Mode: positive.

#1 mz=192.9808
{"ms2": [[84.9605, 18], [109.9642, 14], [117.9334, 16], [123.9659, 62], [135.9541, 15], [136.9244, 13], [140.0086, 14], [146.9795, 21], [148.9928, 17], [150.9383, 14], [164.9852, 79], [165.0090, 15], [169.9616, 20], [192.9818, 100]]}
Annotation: Likely inorganic or metal-containing ion. Retention time: 14.8 min.

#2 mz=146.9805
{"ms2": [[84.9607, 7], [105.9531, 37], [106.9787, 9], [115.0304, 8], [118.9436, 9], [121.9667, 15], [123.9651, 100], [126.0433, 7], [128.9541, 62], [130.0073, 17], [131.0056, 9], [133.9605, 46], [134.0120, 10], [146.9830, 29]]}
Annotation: Likely inorganic or metal-containing ion. Retention time: 14.7 min.

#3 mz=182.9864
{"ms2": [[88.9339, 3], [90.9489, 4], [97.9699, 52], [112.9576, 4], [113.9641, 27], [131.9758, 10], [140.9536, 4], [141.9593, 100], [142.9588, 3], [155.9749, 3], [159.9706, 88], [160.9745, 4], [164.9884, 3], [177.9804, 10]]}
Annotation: Likely inorganic or metal-containing ion. Retention time: 14.5 min.

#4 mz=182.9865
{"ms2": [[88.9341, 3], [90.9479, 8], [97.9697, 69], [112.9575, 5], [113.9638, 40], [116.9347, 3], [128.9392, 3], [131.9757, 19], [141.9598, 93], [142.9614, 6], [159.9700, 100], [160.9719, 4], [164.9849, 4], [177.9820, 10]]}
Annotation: Likely inorganic or metal-containing ion. Retention time: 14.5 min.

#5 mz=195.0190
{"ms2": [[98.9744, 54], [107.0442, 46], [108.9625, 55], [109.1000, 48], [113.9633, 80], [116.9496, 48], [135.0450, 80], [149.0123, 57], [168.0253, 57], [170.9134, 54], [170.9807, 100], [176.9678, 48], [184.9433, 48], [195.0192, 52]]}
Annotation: Likely inorganic or metal-containing ion. Retention time: 14.4 min.

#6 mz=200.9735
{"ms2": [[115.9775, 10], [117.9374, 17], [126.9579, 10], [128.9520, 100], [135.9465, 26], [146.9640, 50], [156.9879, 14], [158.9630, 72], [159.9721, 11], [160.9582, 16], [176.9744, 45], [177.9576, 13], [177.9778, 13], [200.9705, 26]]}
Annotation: Likely inorganic or metal-containing ion. Retention time: 14.3 min.

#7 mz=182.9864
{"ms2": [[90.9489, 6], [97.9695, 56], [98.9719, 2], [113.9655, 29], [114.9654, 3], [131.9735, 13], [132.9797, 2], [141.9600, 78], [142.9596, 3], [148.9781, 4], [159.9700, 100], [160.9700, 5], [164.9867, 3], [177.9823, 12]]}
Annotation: Likely inorganic or metal-containing ion. Retention time: 14.5 min.

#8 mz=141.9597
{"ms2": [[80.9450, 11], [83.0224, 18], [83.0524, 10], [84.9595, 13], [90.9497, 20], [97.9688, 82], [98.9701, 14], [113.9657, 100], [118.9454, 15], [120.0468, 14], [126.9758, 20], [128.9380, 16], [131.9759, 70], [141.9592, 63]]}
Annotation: Likely inorganic or metal-containing ion. Retention time: 14.5 min.

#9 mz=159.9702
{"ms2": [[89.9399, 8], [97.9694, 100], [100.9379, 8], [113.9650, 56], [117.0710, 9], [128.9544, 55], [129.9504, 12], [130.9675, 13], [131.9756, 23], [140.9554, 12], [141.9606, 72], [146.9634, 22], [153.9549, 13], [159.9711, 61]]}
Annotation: Likely inorganic or metal-containing ion. Retention time: 14.7 min.

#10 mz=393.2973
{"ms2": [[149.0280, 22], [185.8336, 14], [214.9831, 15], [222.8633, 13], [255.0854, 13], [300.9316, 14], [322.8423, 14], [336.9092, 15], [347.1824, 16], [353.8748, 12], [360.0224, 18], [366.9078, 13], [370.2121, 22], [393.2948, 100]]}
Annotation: Composition C22H42NaO4+; not identified further. Another ion of the same compound would help confirm this. Some main peaks are unassigned, so the spectrum may be mixed. Retention time: 14.2 min.

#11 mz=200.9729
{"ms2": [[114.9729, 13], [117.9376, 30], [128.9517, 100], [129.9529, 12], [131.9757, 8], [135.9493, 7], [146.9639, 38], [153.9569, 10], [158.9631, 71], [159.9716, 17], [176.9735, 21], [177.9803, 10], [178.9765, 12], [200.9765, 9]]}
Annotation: Likely inorganic or metal-containing ion. Retention time: 14.2 min.

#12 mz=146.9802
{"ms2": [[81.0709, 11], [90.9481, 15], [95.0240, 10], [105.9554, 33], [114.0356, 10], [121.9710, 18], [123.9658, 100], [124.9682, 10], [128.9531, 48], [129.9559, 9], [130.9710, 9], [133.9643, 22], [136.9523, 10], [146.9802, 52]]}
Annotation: Likely inorganic or metal-containing ion. Retention time: 14.2 min.

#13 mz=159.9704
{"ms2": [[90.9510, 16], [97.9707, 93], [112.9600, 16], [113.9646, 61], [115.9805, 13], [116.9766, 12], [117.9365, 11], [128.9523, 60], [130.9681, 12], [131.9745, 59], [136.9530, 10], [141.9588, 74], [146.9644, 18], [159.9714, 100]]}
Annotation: Likely inorganic or metal-containing ion. Retention time: 14.7 min.

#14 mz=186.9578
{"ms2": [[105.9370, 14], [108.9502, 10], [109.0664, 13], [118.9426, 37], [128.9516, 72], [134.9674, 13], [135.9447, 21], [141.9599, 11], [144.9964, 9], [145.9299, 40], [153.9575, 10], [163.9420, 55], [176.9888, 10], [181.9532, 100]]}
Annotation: Likely inorganic or metal-containing ion. Retention time: 14.6 min.

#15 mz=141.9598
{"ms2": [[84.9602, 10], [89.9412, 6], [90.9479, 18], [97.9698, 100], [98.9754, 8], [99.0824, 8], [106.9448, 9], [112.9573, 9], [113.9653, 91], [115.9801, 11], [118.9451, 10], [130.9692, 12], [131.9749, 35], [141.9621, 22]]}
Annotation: Likely inorganic or metal-containing ion. Retention time: 14.5 min.

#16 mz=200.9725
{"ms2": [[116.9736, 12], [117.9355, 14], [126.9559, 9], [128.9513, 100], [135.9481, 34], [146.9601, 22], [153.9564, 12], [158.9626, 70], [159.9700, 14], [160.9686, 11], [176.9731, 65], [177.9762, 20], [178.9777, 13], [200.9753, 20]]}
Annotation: Likely inorganic or metal-containing ion. Retention time: 14.4 min.

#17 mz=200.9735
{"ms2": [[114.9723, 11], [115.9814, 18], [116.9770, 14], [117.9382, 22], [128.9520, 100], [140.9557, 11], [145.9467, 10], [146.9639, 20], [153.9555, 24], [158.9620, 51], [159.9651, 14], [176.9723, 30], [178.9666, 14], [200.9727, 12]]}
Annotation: Likely inorganic or metal-containing ion. Retention time: 14.3 min.

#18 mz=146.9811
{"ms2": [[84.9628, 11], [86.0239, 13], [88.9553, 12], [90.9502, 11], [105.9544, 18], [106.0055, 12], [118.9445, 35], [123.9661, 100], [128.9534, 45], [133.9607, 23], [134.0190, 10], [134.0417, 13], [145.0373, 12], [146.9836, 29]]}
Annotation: Likely inorganic or metal-containing ion. Retention time: 14.7 min.

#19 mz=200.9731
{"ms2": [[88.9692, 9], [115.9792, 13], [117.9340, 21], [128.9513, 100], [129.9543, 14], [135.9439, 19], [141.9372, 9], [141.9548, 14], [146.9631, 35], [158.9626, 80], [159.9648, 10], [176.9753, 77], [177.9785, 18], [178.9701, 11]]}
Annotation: Likely inorganic or metal-containing ion. Retention time: 14.2 min.

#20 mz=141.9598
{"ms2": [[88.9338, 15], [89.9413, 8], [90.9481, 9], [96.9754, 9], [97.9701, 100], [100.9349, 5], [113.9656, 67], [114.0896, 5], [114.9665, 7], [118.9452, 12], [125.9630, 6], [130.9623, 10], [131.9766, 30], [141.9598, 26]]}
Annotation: Likely inorganic or metal-containing ion. Retention time: 14.5 min.

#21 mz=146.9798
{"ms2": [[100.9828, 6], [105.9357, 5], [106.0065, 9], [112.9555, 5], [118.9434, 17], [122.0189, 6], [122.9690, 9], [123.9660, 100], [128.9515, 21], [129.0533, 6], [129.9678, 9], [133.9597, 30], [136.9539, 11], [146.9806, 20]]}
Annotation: Likely inorganic or metal-containing ion. Retention time: 14.1 min.

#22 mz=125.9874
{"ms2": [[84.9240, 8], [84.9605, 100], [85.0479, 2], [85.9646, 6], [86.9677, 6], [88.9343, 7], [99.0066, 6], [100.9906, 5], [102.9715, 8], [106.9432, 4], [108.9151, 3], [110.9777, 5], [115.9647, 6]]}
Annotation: Likely inorganic or metal-containing ion. A better scan would help confirm this. Retention time: 14.5 min.

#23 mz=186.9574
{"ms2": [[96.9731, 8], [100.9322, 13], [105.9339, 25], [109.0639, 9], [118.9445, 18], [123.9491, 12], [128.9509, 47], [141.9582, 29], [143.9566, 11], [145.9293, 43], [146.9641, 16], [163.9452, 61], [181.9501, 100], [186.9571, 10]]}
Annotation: Likely inorganic or metal-containing ion. Retention time: 14.6 min.

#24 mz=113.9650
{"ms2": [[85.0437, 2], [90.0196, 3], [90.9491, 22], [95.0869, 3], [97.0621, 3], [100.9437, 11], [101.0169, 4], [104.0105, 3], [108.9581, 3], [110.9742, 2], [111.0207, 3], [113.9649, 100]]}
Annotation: Likely iron adduct ion: FeC2H4NO+. Retention time: 14.3 min.

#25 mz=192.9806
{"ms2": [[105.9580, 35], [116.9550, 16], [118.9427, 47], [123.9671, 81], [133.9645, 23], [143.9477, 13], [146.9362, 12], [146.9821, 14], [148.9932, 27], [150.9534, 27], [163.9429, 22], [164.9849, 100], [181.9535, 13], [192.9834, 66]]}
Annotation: Likely inorganic or metal-containing ion. Retention time: 14.7 min.

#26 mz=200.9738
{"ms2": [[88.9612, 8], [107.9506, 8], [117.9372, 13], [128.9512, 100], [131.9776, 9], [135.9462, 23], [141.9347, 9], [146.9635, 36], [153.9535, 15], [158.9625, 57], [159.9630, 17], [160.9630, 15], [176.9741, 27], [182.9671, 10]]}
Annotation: Likely inorganic or metal-containing ion. Retention time: 14.3 min.

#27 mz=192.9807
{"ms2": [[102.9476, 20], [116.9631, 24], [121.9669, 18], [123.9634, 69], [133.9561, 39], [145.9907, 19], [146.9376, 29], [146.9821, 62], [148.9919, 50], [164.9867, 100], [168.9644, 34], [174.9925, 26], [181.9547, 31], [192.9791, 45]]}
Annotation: Likely inorganic or metal-containing ion. Retention time: 14.7 min.

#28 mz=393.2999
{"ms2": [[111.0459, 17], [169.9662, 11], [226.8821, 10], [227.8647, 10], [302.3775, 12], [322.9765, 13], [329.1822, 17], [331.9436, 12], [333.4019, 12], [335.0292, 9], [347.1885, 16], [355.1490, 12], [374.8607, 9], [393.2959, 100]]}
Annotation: Ion formula probably C22H42NaO4+. Another ion of the same compound would help confirm this. Some main peaks are unassigned, so the spectrum may be mixed. Retention time: 14.7 min.

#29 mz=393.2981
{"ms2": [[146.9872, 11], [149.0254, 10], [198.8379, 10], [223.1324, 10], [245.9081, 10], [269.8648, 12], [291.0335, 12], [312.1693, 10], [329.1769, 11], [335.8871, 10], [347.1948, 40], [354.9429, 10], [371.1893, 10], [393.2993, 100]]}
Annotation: Ion formula probably C22H42NaO4+. Another ion of the same compound would help confirm this. Some main peaks are unassigned, so the spectrum may be mixed. Retention time: 14.7 min.

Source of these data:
Source: Mus musculus
Mass spectrometer: maXis 4G
Preparation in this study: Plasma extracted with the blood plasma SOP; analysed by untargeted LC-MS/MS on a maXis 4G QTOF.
Group: germ-free mouse
Dataset: Nobel twin study blood plasma
Repository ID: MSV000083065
